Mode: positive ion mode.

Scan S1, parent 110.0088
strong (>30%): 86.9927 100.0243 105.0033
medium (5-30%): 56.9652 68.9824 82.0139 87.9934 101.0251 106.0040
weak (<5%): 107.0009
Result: Likely magnesium adduct ion: MgC3H4NO2+. (p = 0.96). Observed at 0.4 min.

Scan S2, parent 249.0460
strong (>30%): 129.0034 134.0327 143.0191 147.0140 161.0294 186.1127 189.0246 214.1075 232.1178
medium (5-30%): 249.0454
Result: Losses from the precursor: C2H4O2 to 189.0246. Formula candidates: C6H9N4O7+ (score 0.10, explains 55%). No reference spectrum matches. Observed at 0.4 min.

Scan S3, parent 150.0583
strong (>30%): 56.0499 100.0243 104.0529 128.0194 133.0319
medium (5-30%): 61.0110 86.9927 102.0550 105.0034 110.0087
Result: Losses from the precursor: NH3 to 133.0319, CH2O2 to 104.0529, CH4S to 102.0550. C5H11NO2S, seen as [M+H]+; assigned to Methionine, CSCCC(N)C(=O)O. Likely class: Carboxylic acids and derivatives. (p = 0.92). Observed at 0.4 min.
Chance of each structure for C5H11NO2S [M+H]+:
Methionine, CSCCC(N)C(=O)O: 0.92
not listed: 0.08

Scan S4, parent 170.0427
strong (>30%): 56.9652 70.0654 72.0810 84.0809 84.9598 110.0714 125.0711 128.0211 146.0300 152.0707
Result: Tentative composition C5H9NNaO4+. Some main peaks are unassigned, so the spectrum may be mixed. Observed at 0.4 min.

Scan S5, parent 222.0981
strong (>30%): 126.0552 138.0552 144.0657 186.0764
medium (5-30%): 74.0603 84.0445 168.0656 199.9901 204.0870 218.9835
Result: Losses from the precursor: H2O to 204.0870, 2 H2O to 186.0764, 3 H2O to 168.0656. [M+H]+ of C8H15NO6; a weak lead is N-acetylglucosamine, CC(=O)NC1C(O)OC(CO)C(O)C1O or something close to it. (p = 0.52). Observed at 0.4 min.

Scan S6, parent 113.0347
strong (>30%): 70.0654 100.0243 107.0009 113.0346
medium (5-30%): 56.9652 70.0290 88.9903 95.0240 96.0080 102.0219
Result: Losses from the precursor: NH3 to 96.0080, H2O to 95.0240, HNCO to 70.0290. Ion formula C4H5N2O2+; adduct and structure open. Observed at 0.4 min.

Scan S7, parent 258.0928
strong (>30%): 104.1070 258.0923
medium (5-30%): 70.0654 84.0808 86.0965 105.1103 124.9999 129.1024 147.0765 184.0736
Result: By mass alone: 70.0654 C4H8N+. No formula scored well. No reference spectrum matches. Observed at 0.4 min.

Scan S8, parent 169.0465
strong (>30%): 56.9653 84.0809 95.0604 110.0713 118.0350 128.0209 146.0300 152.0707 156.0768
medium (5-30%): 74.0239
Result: By mass alone: 95.0604 C5H7N2+. No formula scored well. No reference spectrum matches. Observed at 0.4 min.

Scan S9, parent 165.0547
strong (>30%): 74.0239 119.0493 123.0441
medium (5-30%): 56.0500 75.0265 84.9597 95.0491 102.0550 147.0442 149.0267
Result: Losses from the precursor: H2O to 147.0442, C2H2O to 123.0441, CH2O2 to 119.0493. By mass alone: 102.0550 C4H8NO2+, 56.0500 C3H6N+. No formula scored well. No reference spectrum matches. Observed at 0.4 min.

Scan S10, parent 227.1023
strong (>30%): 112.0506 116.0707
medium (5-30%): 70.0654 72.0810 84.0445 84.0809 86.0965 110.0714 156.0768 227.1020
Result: Likely formula C10H14N2O4 ([M+H]+, ion C10H15N2O4+). Observed at 0.4 min.

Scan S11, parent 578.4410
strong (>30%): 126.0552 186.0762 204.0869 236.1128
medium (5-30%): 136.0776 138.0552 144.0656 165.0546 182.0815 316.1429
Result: By mass alone: 144.0656 C6H10NO3+. No formula scored well. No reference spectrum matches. Observed at 0.4 min.

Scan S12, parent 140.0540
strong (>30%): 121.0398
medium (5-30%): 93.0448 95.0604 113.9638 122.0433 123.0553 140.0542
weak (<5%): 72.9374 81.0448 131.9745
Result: [M+H]+ of C6H6N2O2, probably Urocanic acid, O=C(O)C=Cc1cnc[nH]1. What was isolated is the M+1 isotope of that ion. (p = 0.72). Observed at 0.4 min.

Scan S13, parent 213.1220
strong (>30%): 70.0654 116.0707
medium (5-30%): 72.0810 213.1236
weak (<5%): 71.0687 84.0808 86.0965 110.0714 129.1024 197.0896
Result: [M+H]+ of C10H16N2O3; a weak lead is Pro-Pro, O=C(O)C1CCCN1C(=O)C1CCCN1 or something close to it. (p = 0.59). Observed at 0.4 min.
Chance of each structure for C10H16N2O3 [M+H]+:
Pro-Pro, O=C(O)C1CCCN1C(=O)C1CCCN1: 0.59
not listed: 0.41

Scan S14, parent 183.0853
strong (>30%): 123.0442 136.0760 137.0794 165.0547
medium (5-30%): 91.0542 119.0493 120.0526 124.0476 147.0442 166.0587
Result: [M+H]+ of C9H11NO3, probably Tyrosine, NC(Cc1ccc(O)cc1)C(=O)O. What was isolated is the M+1 isotope of that ion. (p = 0.84). Observed at 0.5 min.

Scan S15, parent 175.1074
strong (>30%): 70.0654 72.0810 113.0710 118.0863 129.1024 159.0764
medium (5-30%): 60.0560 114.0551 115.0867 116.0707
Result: Losses from the precursor: CH2O2 to 129.1024, C2H4O2 to 115.0867. [M+H]+ of C7H14N2O3; a weak lead is Gly-Val, CC(C)C(NC(=O)CN)C(=O)O or something close to it. Likely class: Carboxylic acids and derivatives. (p = 0.59). Observed at 0.5 min.
Chance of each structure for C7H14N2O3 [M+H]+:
Gly-Val, CC(C)C(NC(=O)CN)C(=O)O: 0.45
not listed: 0.55

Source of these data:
Organism: Mus musculus
Acquired on: Q-Exactive
Preparation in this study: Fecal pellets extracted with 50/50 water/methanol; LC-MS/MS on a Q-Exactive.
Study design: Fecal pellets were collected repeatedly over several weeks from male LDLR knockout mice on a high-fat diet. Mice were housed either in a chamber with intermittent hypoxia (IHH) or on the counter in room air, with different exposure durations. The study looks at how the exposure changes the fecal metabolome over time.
Dose: 8 weeks
Latitude and longitude as deposited: 32.84 N, 117.26 W
Time: collection 12
Cage: 4
Genotype: LDLR knockout
Extract: 50/50 water/methanol
Medium: high-fat diet
Setting: On counter
Treatment: room air control
Material: feces
Study: Mouse Fecal Metabolites
Repository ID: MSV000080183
